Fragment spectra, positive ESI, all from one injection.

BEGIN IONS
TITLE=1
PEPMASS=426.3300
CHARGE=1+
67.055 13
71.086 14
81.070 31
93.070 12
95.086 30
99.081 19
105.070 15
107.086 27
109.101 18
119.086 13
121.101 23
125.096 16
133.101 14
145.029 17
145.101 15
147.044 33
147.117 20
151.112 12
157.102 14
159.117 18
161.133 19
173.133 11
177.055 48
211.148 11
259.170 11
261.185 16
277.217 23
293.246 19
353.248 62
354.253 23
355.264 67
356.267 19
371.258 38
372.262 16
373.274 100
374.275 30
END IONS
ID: Small ions: 173.133 C13H17+, 161.133 C12H17+, 159.117 C12H15+, 157.102 C12H13+, 147.117 C11H15+, 145.101 C11H13+, 133.101 C10H13+, 121.101 C9H13+, 119.086 C9H11+, 109.101 C8H13+, 107.086 C8H11+, 105.070 C8H9+, 95.086 C7H11+, 93.070 C7H9+, 81.070 C6H9+, 71.086 C5H11+, 67.055 C5H7+. No formula scored well. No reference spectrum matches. RT 3.8 min.

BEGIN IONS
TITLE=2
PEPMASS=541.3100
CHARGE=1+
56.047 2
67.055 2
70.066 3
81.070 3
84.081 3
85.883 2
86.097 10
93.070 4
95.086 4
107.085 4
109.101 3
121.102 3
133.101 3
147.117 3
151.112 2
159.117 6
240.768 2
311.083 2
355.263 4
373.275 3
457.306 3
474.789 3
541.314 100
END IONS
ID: Small ions: 159.117 C12H15+, 151.112 C10H15O+, 147.117 C11H15+, 133.101 C10H13+, 121.102 C9H13+, 109.101 C8H13+, 107.085 C8H11+, 95.086 C7H11+, 93.070 C7H9+, 86.097 C5H12N+, 84.081 C5H10N+, 81.070 C6H9+, 70.066 C4H8N+, 67.055 C5H7+. Often a marker: 86.097 (leucine or isoleucine immonium), 84.081 (lysine or pipecolate immonium), 70.066 (proline immonium); isomers are possible. Candidate ion formulas, none certain: C31H45N2O4S+ 0.09. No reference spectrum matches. RT 3.8 min.

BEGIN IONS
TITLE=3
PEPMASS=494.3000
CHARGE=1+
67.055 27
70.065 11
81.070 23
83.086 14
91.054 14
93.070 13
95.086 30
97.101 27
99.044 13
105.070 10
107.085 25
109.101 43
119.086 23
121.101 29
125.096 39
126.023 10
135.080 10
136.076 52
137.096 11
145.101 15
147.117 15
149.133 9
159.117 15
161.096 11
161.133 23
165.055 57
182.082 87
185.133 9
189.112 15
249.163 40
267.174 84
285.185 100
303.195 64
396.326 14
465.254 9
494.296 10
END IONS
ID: Small ions: 161.133 C12H17+, 159.117 C12H15+, 149.133 C11H17+, 147.117 C11H15+, 145.101 C11H13+, 121.101 C9H13+, 119.086 C9H11+, 109.101 C8H13+, 107.085 C8H11+, 105.070 C8H9+, 97.101 C7H13+, 95.086 C7H11+, 93.070 C7H9+, 91.054 C7H7+, 83.086 C6H11+, 81.070 C6H9+, 70.065 C4H8N+, 67.055 C5H7+. No formula scored well. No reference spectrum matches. RT 3.8 min.

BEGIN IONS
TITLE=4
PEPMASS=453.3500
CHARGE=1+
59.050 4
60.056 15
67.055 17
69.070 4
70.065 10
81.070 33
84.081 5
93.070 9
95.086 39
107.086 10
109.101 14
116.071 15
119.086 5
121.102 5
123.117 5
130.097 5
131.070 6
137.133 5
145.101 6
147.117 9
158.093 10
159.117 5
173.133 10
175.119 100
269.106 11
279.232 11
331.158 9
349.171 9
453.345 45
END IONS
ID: Small ions: 173.133 C13H17+, 147.117 C11H15+, 145.101 C11H13+, 137.133 C10H17+, 123.117 C9H15+, 119.086 C9H11+, 116.071 C5H10NO2+, 109.101 C8H13+, 107.086 C8H11+, 95.086 C7H11+, 93.070 C7H9+, 81.070 C6H9+, 70.065 C4H8N+, 67.055 C5H7+. No formula scored well. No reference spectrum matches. RT 3.8 min.

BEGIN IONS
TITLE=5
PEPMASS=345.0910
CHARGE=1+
228.048 100 C13H10NOS+
229.051 13
256.042 7 C14H10NO2S+ loss of C3H7NO2
274.053 22 C14H12NO3S+ loss of C3H5NO
345.091 17 precursor
END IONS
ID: Ion C17H17N2O4S+, likely [M+H]+ of C17H16N2O4S; structure open. This scan alone may not settle the call. RT 3.8 min.

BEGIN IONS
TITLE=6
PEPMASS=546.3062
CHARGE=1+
59.050 16 C3H7O+
64.934 11
70.066 12
81.070 14 C6H9+
84.081 13
86.097 26
93.070 18 C7H9+
95.086 24 C7H11+
99.080 14 C6H11O+
107.086 21 C8H11+
109.102 22 C8H13+
125.096 23 C8H13O+
133.101 19 C10H13+
140.069 88
145.100 17 C11H13+
149.133 14 C11H17+
159.118 15
189.164 13 C14H21+
253.195 18 C19H25+
271.206 25 C19H27O+
377.284 24
395.294 66
396.297 16
413.306 100 C24H45O3S+
414.309 27
466.353 71 C27H48NO5+ loss of SO3
520.520 14
END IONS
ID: Ion formula probably C27H48NO8S+. This scan alone may not settle the call. RT 3.8 min.

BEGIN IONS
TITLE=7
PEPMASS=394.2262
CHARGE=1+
67.055 18 C5H7+
70.066 97
71.086 36 C5H11+
81.070 28 C6H9+
83.086 13 C6H11+
87.092 47
88.076 18
93.070 19 C7H9+
95.086 22 C7H11+
97.101 30 C7H13+
99.080 38 C6H11O+
105.070 11 C8H9+
107.086 16 C8H11+
109.101 13 C8H13+
119.086 12 C9H11+
121.101 14 C9H13+
123.117 11 C9H15+
125.096 44 C8H13O+
133.101 17 C10H13+
135.117 11 C10H15+
151.112 29 C10H15O+
161.133 23 C12H17+
163.112 12 C11H15O+
171.102 10 C9H15O3+
179.143 32 C12H19O+
189.112 59 C9H17O4+
210.969 22
245.190 11 C17H25O+
277.216 100
278.219 33
295.226 29 C18H31O3+ loss of H5NO3S
330.242 28
349.038 10
354.043 17
359.268 39
377.280 64
END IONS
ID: Ion formula C18H36NO6S+; adduct and structure open. This scan alone may not settle the call. RT 3.8 min.

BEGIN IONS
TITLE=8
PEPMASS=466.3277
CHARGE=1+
81.070 4 C6H9+
83.061 4 C4H7N2+
93.070 4 C7H9+
95.061 10 C5H7N2+
95.086 8 C7H11+
105.070 4 C8H9+
107.086 4 C8H11+
109.101 4 C8H13+
110.071 76 C5H8N3+
112.087 6 C5H10N3+
119.086 4 C9H11+
121.101 5 C9H13+
133.101 4 C10H13+
145.101 5 C11H13+
147.117 5 C11H15+
156.077 33 C6H10N3O2+
159.117 5 C12H15+
213.164 5 C16H21+
227.180 4 C17H23+
241.196 4 C18H25+
413.306 45 C25H39N3O2+•
414.308 15
420.323 15 C24H42N3O3+ loss of CH2O2
421.326 7
431.317 13 C25H41N3O3+•
432.320 4
466.328 100 precursor
END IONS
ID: Ion formula probably C25H44N3O5+. RT 3.8 min.
Ranked candidates for C25H43N3O5 [M+H]+: O=C(O)CCCCCCCCCCCCCCCCCC(=O)NC(Cc1cnc[nH]1)C(=O)O (in silico) (0.10); none of these (0.90)

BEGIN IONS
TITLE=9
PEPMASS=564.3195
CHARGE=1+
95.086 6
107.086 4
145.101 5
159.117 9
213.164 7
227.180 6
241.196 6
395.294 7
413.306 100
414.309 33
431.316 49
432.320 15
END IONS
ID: Ion C27H50NO9S+, likely [M+NH4]+ of C27H46O9S; structure open. RT 3.8 min.

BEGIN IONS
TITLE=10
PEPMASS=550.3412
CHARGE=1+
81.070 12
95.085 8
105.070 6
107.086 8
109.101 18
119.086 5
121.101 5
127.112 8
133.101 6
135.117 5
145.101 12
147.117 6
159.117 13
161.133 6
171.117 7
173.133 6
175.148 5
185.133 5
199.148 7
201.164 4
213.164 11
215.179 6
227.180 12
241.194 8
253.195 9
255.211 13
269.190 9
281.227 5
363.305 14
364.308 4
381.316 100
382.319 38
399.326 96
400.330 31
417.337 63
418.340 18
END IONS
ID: Ion C27H52NO8S+, likely [M+NH4]+ of C27H48O8S; structure open. RT 3.8 min.

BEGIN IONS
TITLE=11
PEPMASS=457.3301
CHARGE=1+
67.055 8 C5H7+
69.070 8 C5H9+
71.050 7 C4H7O+
81.070 28 C6H9+
85.029 7 C4H5O2+
93.070 16 C7H9+
95.086 38 C7H11+
97.065 6 C6H9O+
99.081 6 C6H11O+
105.070 7 C8H9+
107.086 17 C8H11+
109.101 30 C8H13+
111.080 5 C7H11O+
119.086 19 C9H11+
121.101 16 C9H13+
131.086 8 C10H11+
133.102 21 C10H13+
135.117 9 C10H15+
144.102 6
145.101 19 C11H13+
147.117 24 C11H15+
149.133 9 C11H17+
157.101 7 C12H13+
159.117 8 C12H15+
161.134 8 C12H17+
171.117 9 C13H15+
173.132 15 C13H17+
175.148 21 C13H19+
185.133 16 C14H17+
187.148 7 C14H19+
189.164 5 C14H21+
193.159 5 C13H21O+
201.163 7 C15H21+
439.320 8 C29H43O3+ loss of H2O
447.346 6
457.330 100 precursor
END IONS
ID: Ion formula C29H45O4+; adduct and structure open. This scan alone may not settle the call. RT 3.8 min.

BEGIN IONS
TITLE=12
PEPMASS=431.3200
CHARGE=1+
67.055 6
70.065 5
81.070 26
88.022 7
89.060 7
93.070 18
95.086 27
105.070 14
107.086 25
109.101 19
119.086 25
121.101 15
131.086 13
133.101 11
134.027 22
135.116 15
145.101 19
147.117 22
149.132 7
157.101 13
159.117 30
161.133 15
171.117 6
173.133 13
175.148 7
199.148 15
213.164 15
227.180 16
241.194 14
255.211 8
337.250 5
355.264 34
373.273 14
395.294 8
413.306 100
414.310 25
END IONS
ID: Small ions: 173.133 C13H17+, 171.117 C13H15+, 161.133 C12H17+, 159.117 C12H15+, 157.101 C12H13+, 149.132 C11H17+, 147.117 C11H15+, 145.101 C11H13+, 133.101 C10H13+, 131.086 C10H11+, 121.101 C9H13+, 119.086 C9H11+, 109.101 C8H13+, 107.086 C8H11+, 105.070 C8H9+, 95.086 C7H11+, 93.070 C7H9+, 89.060 C4H9O2+, 81.070 C6H9+, 70.065 C4H8N+, 67.055 C5H7+. No formula scored well. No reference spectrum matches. RT 3.9 min.

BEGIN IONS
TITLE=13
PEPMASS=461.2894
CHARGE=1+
81.070 21 C6H9+
86.097 8
93.070 21 C7H9+
95.086 28 C7H11+
97.065 9 C6H9O+
99.044 11 C5H7O2+
107.086 21 C8H11+
109.101 24 C8H13+
119.086 26 C9H11+
121.101 23 C9H13+
125.096 8 C8H13O+
126.022 28
127.039 10 C6H7O3+
133.101 19 C10H13+
135.117 20 C10H15+
136.062 12
137.096 20 C9H13O+
145.101 21 C11H13+
147.117 9 C11H15+
157.101 17 C12H13+
159.117 33 C12H15+
161.096 11 C11H13O+
171.117 8 C13H15+
195.117 9 C15H15+
199.148 19 C15H19+
213.163 9 C16H21+
225.165 9 C17H21+
241.196 10 C18H25+
251.180 31 C19H23+
269.189 73 C19H25O+
270.193 12
287.200 100 C19H27O2+
288.204 26
337.253 10 C24H33O+
443.282 10 C27H39O5+ loss of H2O
461.296 41
END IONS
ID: Ion formula probably C27H41O6+. RT 3.9 min.

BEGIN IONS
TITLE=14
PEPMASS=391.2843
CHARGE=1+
81.070 15 C6H9+
93.070 6 C7H9+
95.086 9 C7H11+
99.044 6 C5H7O2+
101.060 5 C5H9O2+
105.070 9 C8H9+
107.086 11 C8H11+
109.101 10 C8H13+
119.086 9 C9H11+
121.101 10 C9H13+
131.086 6 C10H11+
133.101 11 C10H13+
135.117 11 C10H15+
145.101 11 C11H13+
147.117 16 C11H15+
149.023 8 C8H5O3+
149.133 7 C11H17+
159.117 34 C12H15+
161.133 19 C12H17+
173.133 12 C13H17+
175.148 7 C13H19+
177.128 5 C12H17O+
181.123 6 C11H17O2+
185.133 7 C14H17+
193.122 7 C12H17O2+
199.148 10 C15H19+
207.138 6 C13H19O2+
213.164 11 C16H21+
227.180 6 C17H23+
319.242 7 C24H31+ loss of H8O4
337.253 17 C24H33O+ loss of 3 H2O
338.256 6
355.264 100 C24H35O2+ loss of 2 H2O
356.267 29
373.274 21 C24H37O3+ loss of H2O
374.278 6
END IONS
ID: [M+H-H2O]+ of C24H40O5; probably cholic acid, CC(CCC(=O)O)C1CCC2C3C(O)CC4CC(O)CCC4(C)C3CC(O)C12C or a near isomer. Class: Steroids and steroid derivatives. RT 3.9 min.
Ranked candidates: cholic acid, CC(CCC(=O)O)C1CCC2C3C(O)CC4CC(O)CCC4(C)C3CC(O)C12C as [M+H-H2O]+ (0.35); CC(CCC(=O)O)C1CCC2C3CCC4CC(O)CCC4(C)C34OC4CC12C as [M+H]+ (0.04); 3beta-Hydroxy-11-oxo-5beta-cholan-24-oic Acid, CC(CCC(=O)O)C1CCC2C3CCC4CC(O)CCC4(C)C3C(=O)CC12C as [M+H]+ (0.04); CC(CCC(=O)O)C1CCC2C3C(O)CC4CC(O)CCC4(C)C3C(O)CC12C as [M+H-H2O]+ (0.04); 3alpha,12alpha,15alpha-Trihydroxy-5beta-cholan-24-oic Acid, CC(CCC(=O)O)C1CC(O)C2C3CCC4CC(O)CCC4(C)C3CC(O)C12C as [M+H-H2O]+ (0.04); none of these (0.49)

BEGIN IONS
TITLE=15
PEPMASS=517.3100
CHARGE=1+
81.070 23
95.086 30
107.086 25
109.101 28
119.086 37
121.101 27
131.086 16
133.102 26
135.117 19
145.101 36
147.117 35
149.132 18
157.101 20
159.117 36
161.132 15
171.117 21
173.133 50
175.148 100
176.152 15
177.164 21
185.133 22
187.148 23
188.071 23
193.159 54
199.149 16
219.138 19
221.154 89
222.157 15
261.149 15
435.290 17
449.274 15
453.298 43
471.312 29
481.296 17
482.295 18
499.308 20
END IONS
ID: Small ions: 173.133 C13H17+, 171.117 C13H15+, 161.132 C12H17+, 159.117 C12H15+, 157.101 C12H13+, 149.132 C11H17+, 147.117 C11H15+, 145.101 C11H13+, 135.117 C10H15+, 133.102 C10H13+, 131.086 C10H11+, 121.101 C9H13+, 119.086 C9H11+, 109.101 C8H13+, 107.086 C8H11+, 95.086 C7H11+, 81.070 C6H9+. Candidate ion formulas, none certain: C29H45N2O4S+ 0.26. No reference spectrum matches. RT 3.9 min.

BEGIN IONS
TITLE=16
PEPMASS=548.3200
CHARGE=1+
81.070 19 C6H9+
84.081 10
93.070 10 C7H9+
95.086 28 C7H11+
97.101 16 C7H13+
105.070 20 C8H9+
107.086 33 C8H11+
109.101 33 C8H13+
121.101 9 C9H13+
125.096 25 C8H13O+
131.085 10 C10H11+
133.101 23 C10H13+
140.069 43
145.102 19 C11H13+
147.117 21 C11H15+
149.133 10 C11H17+
159.117 18 C12H15+
161.133 10 C12H17+
169.101 21 C13H13+
171.118 19 C13H15+
211.149 23 C16H19+
251.180 20 C19H23+
253.195 59 C19H25+
255.210 25 C19H27+
271.207 9 C19H27O+
279.211 22 C21H27+
297.222 32 C21H29O+
315.232 37
323.274 10 C24H35+
361.289 29
362.293 19
379.300 100
380.303 21
397.312 80 C24H45O2S+
398.315 26
415.320 36
END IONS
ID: Ion formula probably C27H50NO8S+. RT 3.9 min.

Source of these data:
Sample origin: Mus musculus
Acquired on: Q Exactive
Preparation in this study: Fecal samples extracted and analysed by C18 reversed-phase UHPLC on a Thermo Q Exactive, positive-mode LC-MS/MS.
Material: feces
Medium: regular chow diet
Treatment: sleep disruption
Time: day 4 of sleep disruption
Method: C18 RP UHPLC, Q Exactive, positive mode
Strain: C57BL/6N
Latitude and longitude as deposited: 42.06 N, 87.67 W
Study: ONR MouseStudy
MassIVE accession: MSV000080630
